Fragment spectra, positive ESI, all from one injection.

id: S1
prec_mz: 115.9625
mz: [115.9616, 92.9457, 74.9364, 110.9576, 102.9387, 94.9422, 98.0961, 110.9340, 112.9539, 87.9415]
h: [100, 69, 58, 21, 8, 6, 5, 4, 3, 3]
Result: Reads as inorganic or metal-containing ion. (p = 0.80). RT = 10.0 min

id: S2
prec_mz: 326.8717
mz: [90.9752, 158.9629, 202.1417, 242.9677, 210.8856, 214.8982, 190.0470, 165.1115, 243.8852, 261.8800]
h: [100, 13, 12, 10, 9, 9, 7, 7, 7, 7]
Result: Reads as inorganic or metal-containing ion. This scan alone may not settle the call. (p = 0.78). RT = 9.9 min

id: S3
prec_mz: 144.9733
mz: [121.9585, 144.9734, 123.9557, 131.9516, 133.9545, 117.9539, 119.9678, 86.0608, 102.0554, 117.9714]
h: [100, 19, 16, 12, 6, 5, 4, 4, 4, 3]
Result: Reads as inorganic or metal-containing ion. (p = 0.80). RT = 9.3 min

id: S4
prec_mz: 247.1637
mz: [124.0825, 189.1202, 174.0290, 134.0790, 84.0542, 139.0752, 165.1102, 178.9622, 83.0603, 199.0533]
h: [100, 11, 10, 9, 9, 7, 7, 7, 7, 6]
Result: Ion formula probably C11H23N2O4+. This scan alone may not settle the call. Much of the strong signal is not assigned to this ion. RT = 9.9 min

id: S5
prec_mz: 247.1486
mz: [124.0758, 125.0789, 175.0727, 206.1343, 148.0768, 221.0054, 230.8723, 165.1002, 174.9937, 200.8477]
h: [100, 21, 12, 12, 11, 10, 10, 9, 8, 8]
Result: The ion at 124.0758 would be the monomer if this is a proton-bound dimer. Ranked ion formulas (unconfirmed): C11H23N2O2S+ 0.09. RT = 9.0 min

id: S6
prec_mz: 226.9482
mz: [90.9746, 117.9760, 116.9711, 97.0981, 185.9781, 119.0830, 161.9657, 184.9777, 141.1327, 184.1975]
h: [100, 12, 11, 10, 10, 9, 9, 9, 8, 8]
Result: Reads as inorganic or metal-containing ion. This scan alone may not settle the call. (p = 0.78). RT = 9.9 min

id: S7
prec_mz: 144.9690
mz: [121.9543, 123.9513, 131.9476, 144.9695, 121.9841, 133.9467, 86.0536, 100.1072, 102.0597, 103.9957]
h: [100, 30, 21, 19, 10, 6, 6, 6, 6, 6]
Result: Reads as inorganic or metal-containing ion. (p = 0.80). RT = 8.8 min

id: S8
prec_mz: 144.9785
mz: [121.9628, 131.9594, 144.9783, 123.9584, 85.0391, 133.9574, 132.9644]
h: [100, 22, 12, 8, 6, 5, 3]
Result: Reads as inorganic or metal-containing ion. This scan alone may not settle the call. (p = 0.71). RT = 9.8 min

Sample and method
Organism listed for the study: Escherichia coli
Mass spectrometer: maXis 4G
Sample: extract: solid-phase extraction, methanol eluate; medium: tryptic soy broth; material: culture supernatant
Dataset: AMG Bloom Attack
MassIVE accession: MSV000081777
